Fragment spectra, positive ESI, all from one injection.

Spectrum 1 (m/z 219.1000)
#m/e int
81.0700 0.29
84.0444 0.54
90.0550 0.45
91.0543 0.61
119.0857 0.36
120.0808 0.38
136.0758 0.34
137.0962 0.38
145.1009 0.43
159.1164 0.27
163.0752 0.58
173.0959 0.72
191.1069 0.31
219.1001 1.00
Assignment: Neutral losses: C2H2O3 to 145.1009. Small ions: 159.1164 C12H15+, 145.1009 C11H13+, 137.0962 C9H13O+, 119.0857 C9H11+, 91.0543 C7H7+, 84.0444 C4H6NO+, 81.0700 C6H9+. Commonly read as 91.0543 (benzyl or tropylium), 84.0444 (glutamate or glutamine fragment), though other structures fit. Observed at 520 s.

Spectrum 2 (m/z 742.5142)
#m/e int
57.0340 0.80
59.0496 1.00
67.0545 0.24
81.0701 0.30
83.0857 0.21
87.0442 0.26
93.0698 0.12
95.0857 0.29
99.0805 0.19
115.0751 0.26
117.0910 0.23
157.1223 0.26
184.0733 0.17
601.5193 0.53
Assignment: Formula candidates: C44H73NO6P+ (score 0.12, explains 100%). Small ions: 95.0857 C7H11+, 93.0698 C7H9+, 87.0442 C4H7O2+, 83.0857 C6H11+, 81.0701 C6H9+, 67.0545 C5H7+, 59.0496 C3H7O+, 57.0340 C3H5O+. Observed at 338 s.

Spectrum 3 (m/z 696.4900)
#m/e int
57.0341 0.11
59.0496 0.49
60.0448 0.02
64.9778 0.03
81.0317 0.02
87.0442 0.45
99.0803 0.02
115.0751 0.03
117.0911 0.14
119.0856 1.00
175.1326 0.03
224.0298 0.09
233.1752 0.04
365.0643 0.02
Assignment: Small ions: 119.0856 C9H11+, 87.0442 C4H7O2+, 59.0496 C3H7O+, 57.0341 C3H5O+. Observed at 379 s.

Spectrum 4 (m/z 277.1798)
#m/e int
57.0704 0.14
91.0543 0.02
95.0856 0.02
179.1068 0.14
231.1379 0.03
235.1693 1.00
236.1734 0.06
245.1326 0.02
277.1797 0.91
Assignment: [M+H]+ of C17H24O3; a weak lead is (2,6-ditert-butyl-4-formylphenyl) acetate, CC(=O)Oc1c(C(C)(C)C)cc(C=O)cc1C(C)(C)C or something close to it. Confidence 0.50. Observed at 317 s.
Structure candidates for C17H24O3 [M+H]+, most likely first: (2,6-ditert-butyl-4-formylphenyl) acetate, CC(=O)Oc1c(C(C)(C)C)cc(C=O)cc1C(C)(C)C 38% | (2,4-ditert-butyl-6-formylphenyl) acetate, CC(=O)Oc1c(C=O)cc(C(C)(C)C)cc1C(C)(C)C 5% | (3,6-ditert-butyl-2-formylphenyl) acetate, CC(=O)Oc1c(C(C)(C)C)ccc(C(C)(C)C)c1C=O 3% | CC(=O)OC=C1C=C(C(C)(C)C)C(=O)C(C(C)(C)C)=C1 3% | not listed 51%
Peak formulas, by exact mass: m/z 57.0704 C4H9+ | m/z 179.1068 C11H15O2+ (loss of C6H10O) | m/z 235.1693 C15H23O2+ (loss of C2H2O) | m/z 277.1797 C17H25O3+ (precursor)

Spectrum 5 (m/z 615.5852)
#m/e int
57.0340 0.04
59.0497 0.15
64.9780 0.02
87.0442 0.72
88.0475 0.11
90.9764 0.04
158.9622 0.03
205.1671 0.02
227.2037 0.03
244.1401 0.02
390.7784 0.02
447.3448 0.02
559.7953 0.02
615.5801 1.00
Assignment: Formula candidates: C38H80O3P+ (score 0.11, explains 46%); C40H75N2O2+ (score 0.09, explains 39%). Small ions: 87.0442 C4H7O2+, 59.0497 C3H7O+, 57.0340 C3H5O+. Observed at 397 s.

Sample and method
Sample origin: Homo sapiens
Instrument: Q Exactive
Extract: methanol
Method: C18 positive ESI, Q Exactive
Material: urine
Clinical group: healthy
Data set: Amerindians UrbanizationGradient
